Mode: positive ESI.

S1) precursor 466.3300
{"ions": {"294.315": [100, "C20H40N+ (loss of C3H9O6P)"], "312.326": [49, "C20H42NO+ (loss of C3H7O5P)"], "466.329": [28, "precursor"], "448.316": [22, "C23H47NO5P+ (loss of H2O)"], "95.086": [16, "C7H11+"], "81.070": [14, "C6H9+"], "109.101": [13, "C8H13+"], "83.086": [11, "C6H11+"], "121.101": 9, "69.070": [9, "C5H9+"], "84.081": [8, "C5H10N+"], "67.055": [8, "C5H7+"], "107.086": [8, "C8H11+"], "295.318": 8, "71.086": [8, "C5H11+"], "93.070": [7, "C7H9+"], "57.070": [7, "C4H9+"], "97.101": [7, "C7H13+"], "155.010": [7, "C3H8O5P+"], "135.117": 6, "119.086": [6, "C9H11+"], "392.293": [6, "C20H43NO4P+ (loss of C3H6O2)"]}}
Call: Likely formula C23H48NO6P ([M+H]+, ion C23H49NO6P+). Confidence 0.90. Observed at 327 s.

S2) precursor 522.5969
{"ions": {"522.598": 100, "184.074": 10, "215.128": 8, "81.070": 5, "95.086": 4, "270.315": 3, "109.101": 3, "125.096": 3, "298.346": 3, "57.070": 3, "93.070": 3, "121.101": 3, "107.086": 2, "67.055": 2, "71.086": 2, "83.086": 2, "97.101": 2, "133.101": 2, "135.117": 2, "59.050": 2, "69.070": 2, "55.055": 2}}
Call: Small ions: 109.101 C8H13+, 107.086 C8H11+, 97.101 C7H13+, 95.086 C7H11+, 93.070 C7H9+, 83.086 C6H11+, 81.070 C6H9+, 71.086 C5H11+, 69.070 C5H9+, 67.055 C5H7+, 59.050 C3H7O+, 57.070 C4H9+, 55.055 C4H7+. No formula scored well. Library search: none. Observed at 330 s.

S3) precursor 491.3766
{"ions": {"95.086": [100, "C7H11+"], "81.070": [92, "C6H9+"], "109.101": [88, "C8H13+"], "99.044": [81, "C5H7O2+"], "107.086": [77, "C8H11+"], "133.101": 76, "121.101": 73, "211.094": 63, "93.070": [56, "C7H9+"], "101.060": [53, "C5H9O2+"], "175.112": [53, "C12H15O+"], "119.086": [51, "C9H11+"], "183.102": [49, "C10H15O3+"], "347.295": [47, "C23H39O2+ (loss of C7H12O3)"], "473.367": 46, "147.117": [46, "C11H15+"], "193.122": [45, "C12H17O2+"], "135.117": 44, "69.070": [44, "C5H9+"], "105.070": [41, "C8H9+"], "83.086": [41, "C6H11+"], "85.065": [40, "C5H9O+"]}}
Call: Best ion formula, uncertain: C30H51O5+. A better scan would help confirm this. Confidence 0.70. Observed at 335 s.

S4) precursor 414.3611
{"ions": {"85.029": [100, "C4H5O2+"], "414.359": [38, "precursor"], "379.321": [34, "C24H43O3+ (loss of H2O + NH3)"], "95.086": [27, "C7H11+"], "81.070": [22, "C6H9+"], "109.101": [17, "C8H13+"], "395.294": 13, "83.086": [13, "C6H11+"], "121.101": 12, "69.070": [12, "C5H9+"], "97.101": [11, "C7H13+"], "119.086": [11, "C9H11+"], "60.081": [10, "C3H10N+"], "107.086": [10, "C8H11+"], "361.310": [9, "C24H41O2+ (loss of 2 H2O + NH3)"], "71.086": [9, "C5H11+"], "135.117": 9, "123.117": [8, "C9H15+"], "396.297": 8, "133.101": 8, "57.070": [8, "C4H9+"], "125.096": 8}}
Call: Best ion formula, uncertain: C24H48NO4+. A better scan would help confirm this. Confidence 0.82. Observed at 337 s.

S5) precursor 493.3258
{"ions": {"493.329": [100, "precursor"], "363.172": 37, "307.109": 26, "251.047": 23, "81.070": [19, "C6H9+"], "364.175": 18, "95.086": [17, "C7H11+"], "109.101": [16, "C8H13+"], "419.235": 15, "121.101": 13, "57.070": [13, "C4H9+"], "107.086": [12, "C8H11+"], "93.070": [11, "C7H9+"], "133.101": 10, "135.117": 10, "69.070": [10, "C5H9+"], "308.113": 9, "119.086": [9, "C9H11+"], "420.239": 9, "123.117": [8, "C9H15+"], "125.096": 7, "147.117": [7, "C11H15+"]}}
Call: Best ion formula, uncertain: C30H46NaO4+. Confidence 0.59. Observed at 342 s.

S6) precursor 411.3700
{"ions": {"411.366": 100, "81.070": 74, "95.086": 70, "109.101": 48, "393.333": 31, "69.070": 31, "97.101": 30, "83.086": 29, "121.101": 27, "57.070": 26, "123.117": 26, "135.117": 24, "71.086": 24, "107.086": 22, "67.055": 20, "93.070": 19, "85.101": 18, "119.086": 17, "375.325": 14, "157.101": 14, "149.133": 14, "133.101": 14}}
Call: Small ions: 157.101 C12H13+, 149.133 C11H17+, 123.117 C9H15+, 119.086 C9H11+, 109.101 C8H13+, 107.086 C8H11+, 97.101 C7H13+, 95.086 C7H11+, 93.070 C7H9+, 85.101 C6H13+, 83.086 C6H11+, 81.070 C6H9+, 71.086 C5H11+, 69.070 C5H9+, 67.055 C5H7+, 57.070 C4H9+. Ranked ion formulas (unconfirmed): C23H47N4O2+, score 0.18. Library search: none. Observed at 344 s.

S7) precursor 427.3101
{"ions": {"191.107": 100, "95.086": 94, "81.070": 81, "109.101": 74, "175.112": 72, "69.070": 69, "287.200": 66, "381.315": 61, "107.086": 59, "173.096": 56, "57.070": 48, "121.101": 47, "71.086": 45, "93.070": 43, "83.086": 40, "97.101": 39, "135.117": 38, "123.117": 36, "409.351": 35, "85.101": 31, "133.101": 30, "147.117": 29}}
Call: Small ions: 147.117 C11H15+, 123.117 C9H15+, 109.101 C8H13+, 107.086 C8H11+, 97.101 C7H13+, 95.086 C7H11+, 93.070 C7H9+, 85.101 C6H13+, 83.086 C6H11+, 81.070 C6H9+, 71.086 C5H11+, 69.070 C5H9+, 57.070 C4H9+. No formula scored well. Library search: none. Observed at 345 s.

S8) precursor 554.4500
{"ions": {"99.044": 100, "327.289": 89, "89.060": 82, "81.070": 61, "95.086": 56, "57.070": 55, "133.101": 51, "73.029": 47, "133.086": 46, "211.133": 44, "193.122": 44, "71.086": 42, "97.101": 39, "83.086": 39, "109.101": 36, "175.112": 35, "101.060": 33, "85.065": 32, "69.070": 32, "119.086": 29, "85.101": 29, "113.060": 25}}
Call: Small ions: 119.086 C9H11+, 109.101 C8H13+, 97.101 C7H13+, 95.086 C7H11+, 89.060 C4H9O2+, 85.101 C6H13+, 83.086 C6H11+, 81.070 C6H9+, 73.029 C3H5O2+, 71.086 C5H11+, 69.070 C5H9+, 57.070 C4H9+. Often a marker: 89.060 (polyethylene glycol unit); isomers are possible. No formula scored well. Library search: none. Observed at 349 s.

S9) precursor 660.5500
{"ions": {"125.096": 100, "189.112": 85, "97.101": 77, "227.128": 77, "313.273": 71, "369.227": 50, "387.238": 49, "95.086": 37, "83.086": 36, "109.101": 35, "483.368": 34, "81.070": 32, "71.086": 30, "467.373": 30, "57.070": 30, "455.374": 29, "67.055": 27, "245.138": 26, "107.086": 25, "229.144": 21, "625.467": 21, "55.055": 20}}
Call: Small ions: 109.101 C8H13+, 107.086 C8H11+, 97.101 C7H13+, 95.086 C7H11+, 83.086 C6H11+, 81.070 C6H9+, 71.086 C5H11+, 67.055 C5H7+, 57.070 C4H9+, 55.055 C4H7+. No formula scored well. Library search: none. Observed at 356 s.

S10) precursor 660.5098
{"ions": {"125.096": 100, "189.112": [76, "C9H17O4+"], "97.101": [72, "C7H13+"], "227.128": [69, "C12H19O4+"], "369.228": 54, "387.238": [53, "C20H35O7+"], "313.273": [43, "C19H37O3+"], "483.368": [35, "C28H51O6+ (loss of C8H19NO3)"], "455.374": [30, "C27H51O5+"], "83.086": [28, "C6H11+"], "245.138": [24, "C12H21O5+"], "95.086": [24, "C7H11+"], "57.070": [23, "C4H9+"], "625.468": [23, "C36H65O8+ (loss of H2O + NH3)"], "81.070": [22, "C6H9+"], "107.086": [22, "C8H11+"], "71.086": [21, "C5H11+"], "109.101": [19, "C8H13+"], "55.055": [19, "C4H7+"], "67.055": [18, "C5H7+"], "171.102": [17, "C9H15O3+"], "153.091": [15, "C9H13O2+"]}}
Call: Best ion formula, uncertain: C36H70NO9+. A better scan would help confirm this. Confidence 0.65. Observed at 357 s.

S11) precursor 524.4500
{"ions": {"89.060": 100, "133.086": 49, "71.086": [31, "C5H11+"], "57.070": [30, "C4H9+"], "87.092": 25, "87.044": [23, "C4H7O2+"], "85.101": [20, "C6H13+"], "177.113": 18, "171.138": [17, "C10H19O2+"], "131.070": [15, "C6H11O3+"], "199.169": [12, "C12H23O2+"], "283.175": [11, "C12H27O7+"], "507.427": [11, "C28H59O7+ (loss of NH3)"], "172.142": 10, "95.086": [10, "C7H11+"], "97.101": [10, "C7H13+"], "83.086": [10, "C6H11+"], "81.070": [10, "C6H9+"], "200.173": 8, "109.101": [8, "C8H13+"], "175.097": [8, "C8H15O4+"], "447.349": 7}}
Call: Likely formula C28H58O7 ([M+NH4]+, ion C28H62NO7+). Class: Organooxygen compounds. A better scan would help confirm this. Confidence 0.88. Observed at 357 s.
Chance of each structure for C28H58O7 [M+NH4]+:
  CCCCCCCCCCCCCCCCOCCOCCOCCOCCOCCOCCO: 0.39
  not listed: 0.61

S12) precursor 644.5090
{"ions": {"109.101": [100, "C8H13+"], "467.374": [64, "C28H51O5+ (loss of C8H19NO3)"], "95.086": [55, "C7H11+"], "313.273": [47, "C19H37O3+"], "81.070": [45, "C6H9+"], "371.243": [45, "C20H35O6+"], "67.055": [43, "C5H7+"], "59.050": [41, "C3H7O+"], "229.143": [38, "C12H21O4+"], "125.096": 38, "57.070": [37, "C4H9+"], "173.117": [33, "C9H17O3+"], "97.101": [33, "C7H13+"], "99.044": [32, "C5H7O2+"], "83.086": [31, "C6H11+"], "107.086": [31, "C8H11+"], "71.086": [31, "C5H11+"], "93.070": [22, "C7H9+"], "609.471": [20, "C36H65O7+ (loss of H2O + NH3)"], "455.376": [19, "C27H51O5+ (loss of C9H19NO3)"], "85.101": [19, "C6H13+"], "69.070": [19, "C5H9+"]}}
Call: Best ion formula, uncertain: C36H70NO8+. Observed at 369 s.

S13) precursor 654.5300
{"ions": {"263.164": [100, "C16H23O3+"], "183.102": [81, "C10H15O3+"], "81.070": [47, "C6H9+"], "165.091": [34, "C10H13O2+"], "245.154": [33, "C16H21O2+"], "107.086": [32, "C8H11+"], "95.086": [29, "C7H11+"], "135.117": 29, "99.044": [28, "C5H7O2+"], "133.101": 27, "147.117": [27, "C11H15+"], "101.060": [26, "C5H9O2+"], "121.101": 24, "125.096": 23, "345.243": [23, "C22H33O3+"], "201.164": [23, "C15H21+"], "145.102": [23, "C11H13+"], "119.086": [23, "C9H11+"], "93.070": [22, "C7H9+"], "281.174": [22, "C16H25O4+"], "151.112": [21, "C10H15O+"], "109.101": [21, "C8H13+"]}}
Call: Best ion formula, uncertain: C38H72NO7+. Another ion of the same compound would help confirm this. Confidence 0.56. Observed at 371 s.

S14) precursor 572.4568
{"ions": {"99.044": [100, "C5H7O2+"], "95.086": [93, "C7H11+"], "207.102": [91, "C12H15O3+"], "91.054": [81, "C7H7+"], "81.070": [68, "C6H9+"], "165.091": [63, "C10H13O2+"], "71.086": [58, "C5H11+"], "183.102": [58, "C10H15O3+"], "57.070": [58, "C4H9+"], "119.086": [52, "C9H11+"], "537.416": [48, "C32H57O6+ (loss of H2O + NH3)"], "109.101": [47, "C8H13+"], "123.081": 47, "317.172": 46, "85.101": [43, "C6H13+"], "179.107": [37, "C11H15O2+"], "555.384": 37, "105.070": [36, "C8H9+"], "415.319": 35, "97.101": [35, "C7H13+"], "83.086": [34, "C6H11+"], "69.070": [32, "C5H9+"]}}
Call: Best ion formula, uncertain: C32H62NO7+. Confidence 0.78. Observed at 378 s.

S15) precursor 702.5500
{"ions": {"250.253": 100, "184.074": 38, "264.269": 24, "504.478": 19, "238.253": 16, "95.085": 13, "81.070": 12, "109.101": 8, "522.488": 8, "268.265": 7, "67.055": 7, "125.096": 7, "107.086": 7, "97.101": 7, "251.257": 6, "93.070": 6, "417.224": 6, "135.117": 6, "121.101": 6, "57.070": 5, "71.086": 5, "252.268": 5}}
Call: Small ions: 109.101 C8H13+, 107.086 C8H11+, 97.101 C7H13+, 95.085 C7H11+, 93.070 C7H9+, 81.070 C6H9+, 71.086 C5H11+, 67.055 C5H7+, 57.070 C4H9+. No formula scored well. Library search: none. Observed at 383 s.

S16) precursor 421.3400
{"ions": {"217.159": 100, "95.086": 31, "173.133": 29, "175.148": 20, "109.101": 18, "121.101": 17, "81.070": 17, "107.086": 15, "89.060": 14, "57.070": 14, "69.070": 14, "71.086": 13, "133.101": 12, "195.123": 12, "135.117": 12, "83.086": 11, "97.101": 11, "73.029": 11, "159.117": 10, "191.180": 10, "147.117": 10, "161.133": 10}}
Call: Small ions: 173.133 C13H17+, 161.133 C12H17+, 159.117 C12H15+, 147.117 C11H15+, 109.101 C8H13+, 107.086 C8H11+, 97.101 C7H13+, 95.086 C7H11+, 89.060 C4H9O2+, 83.086 C6H11+, 81.070 C6H9+, 73.029 C3H5O2+, 71.086 C5H11+, 69.070 C5H9+, 57.070 C4H9+. Ranked ion formulas (unconfirmed): C25H45N2O3+, score 0.21. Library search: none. Observed at 385 s.

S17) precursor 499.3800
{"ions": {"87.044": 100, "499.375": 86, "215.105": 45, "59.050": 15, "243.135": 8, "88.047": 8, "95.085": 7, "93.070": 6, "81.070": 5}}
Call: Small ions: 95.085 C7H11+, 93.070 C7H9+, 87.044 C4H7O2+, 81.070 C6H9+, 59.050 C3H7O+. No formula scored well. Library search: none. Observed at 390 s.

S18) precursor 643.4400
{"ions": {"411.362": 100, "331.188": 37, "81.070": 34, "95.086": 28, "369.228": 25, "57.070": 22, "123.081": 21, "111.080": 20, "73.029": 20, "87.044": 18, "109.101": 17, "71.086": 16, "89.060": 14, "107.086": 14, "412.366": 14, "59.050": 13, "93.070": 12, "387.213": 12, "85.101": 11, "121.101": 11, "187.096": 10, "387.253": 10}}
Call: Small ions: 109.101 C8H13+, 107.086 C8H11+, 95.086 C7H11+, 93.070 C7H9+, 89.060 C4H9O2+, 87.044 C4H7O2+, 85.101 C6H13+, 81.070 C6H9+, 73.029 C3H5O2+, 71.086 C5H11+, 59.050 C3H7O+, 57.070 C4H9+. No formula scored well. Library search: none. Observed at 391 s.

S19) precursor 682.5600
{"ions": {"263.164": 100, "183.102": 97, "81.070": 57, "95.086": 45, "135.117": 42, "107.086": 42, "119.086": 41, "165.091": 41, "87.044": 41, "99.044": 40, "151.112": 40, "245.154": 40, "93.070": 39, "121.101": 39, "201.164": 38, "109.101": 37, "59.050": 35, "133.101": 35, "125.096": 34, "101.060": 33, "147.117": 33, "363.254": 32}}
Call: Ranked ion formulas (unconfirmed): C40H76NO7+, score 0.59. The first would be C40H75NO7 as [M+H]+. Assuming C40H76NO7+: assigned ions: 363.254 C22H35O4+, 263.164 C16H23O3+, 245.154 C16H21O2+, 201.164 C15H21+, 183.102 C10H15O3+, 165.091 C10H13O2+, 151.112 C10H15O+, 147.117 C11H15+, 119.086 C9H11+, 109.101 C8H13+, 107.086 C8H11+, 101.060 C5H9O2+, 99.044 C5H7O2+, 95.086 C7H11+, 93.070 C7H9+, 87.044 C4H7O2+, 81.070 C6H9+, 59.050 C3H7O+. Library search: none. Observed at 391 s.

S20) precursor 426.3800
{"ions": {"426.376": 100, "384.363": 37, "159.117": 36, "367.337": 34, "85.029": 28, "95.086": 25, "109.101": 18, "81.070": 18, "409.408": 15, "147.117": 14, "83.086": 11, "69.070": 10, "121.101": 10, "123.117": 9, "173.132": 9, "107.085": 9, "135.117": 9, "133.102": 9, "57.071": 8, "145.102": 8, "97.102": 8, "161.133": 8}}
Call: Small ions: 161.133 C12H17+, 159.117 C12H15+, 147.117 C11H15+, 145.102 C11H13+, 123.117 C9H15+, 109.101 C8H13+, 107.085 C8H11+, 97.102 C7H13+, 95.086 C7H11+, 85.029 C4H5O2+, 83.086 C6H11+, 81.070 C6H9+, 69.070 C5H9+, 57.071 C4H9+. No formula scored well. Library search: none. Observed at 394 s.

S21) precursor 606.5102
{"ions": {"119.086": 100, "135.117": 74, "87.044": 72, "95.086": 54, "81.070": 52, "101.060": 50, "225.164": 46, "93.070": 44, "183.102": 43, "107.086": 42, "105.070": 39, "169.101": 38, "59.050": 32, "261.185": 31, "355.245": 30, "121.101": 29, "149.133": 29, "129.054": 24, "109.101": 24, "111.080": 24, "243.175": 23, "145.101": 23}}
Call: Ranked ion formulas (unconfirmed): C37H68NO5+, score 0.74. The first would be C37H64O5 as [M+NH4]+. Assuming C37H68NO5+: fragment formulas: 261.185 C17H25O2+, 243.175 C17H23O+, 225.164 C17H21+, 183.102 C10H15O3+, 169.101 C13H13+, 149.133 C11H17+, 145.101 C11H13+, 129.054 C6H9O3+, 119.086 C9H11+, 111.080 C7H11O+, 109.101 C8H13+, 107.086 C8H11+, 105.070 C8H9+, 101.060 C5H9O2+, 95.086 C7H11+, 93.070 C7H9+, 87.044 C4H7O2+, 81.070 C6H9+, 59.050 C3H7O+. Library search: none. Observed at 402 s.

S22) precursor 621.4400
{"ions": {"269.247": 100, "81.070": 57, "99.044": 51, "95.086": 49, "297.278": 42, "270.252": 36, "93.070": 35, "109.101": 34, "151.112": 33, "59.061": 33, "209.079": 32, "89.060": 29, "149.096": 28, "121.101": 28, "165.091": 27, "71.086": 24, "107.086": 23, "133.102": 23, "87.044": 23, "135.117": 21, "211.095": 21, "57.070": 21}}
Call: Small ions: 109.101 C8H13+, 107.086 C8H11+, 95.086 C7H11+, 93.070 C7H9+, 89.060 C4H9O2+, 87.044 C4H7O2+, 81.070 C6H9+, 71.086 C5H11+, 59.061 C2H7N2+, 57.070 C4H9+. Often a marker: 89.060 (polyethylene glycol unit); isomers are possible. No formula scored well. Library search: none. Observed at 403 s.

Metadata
Organism or sample type: Homo sapiens
Instrument: Q Exactive
Method: C18 positive ESI, Q Exactive
Material: vagina
Clinical group: healthy
Extract: ethanol-water (9:1)
Title: Amerindians UrbanizationGradient
Repository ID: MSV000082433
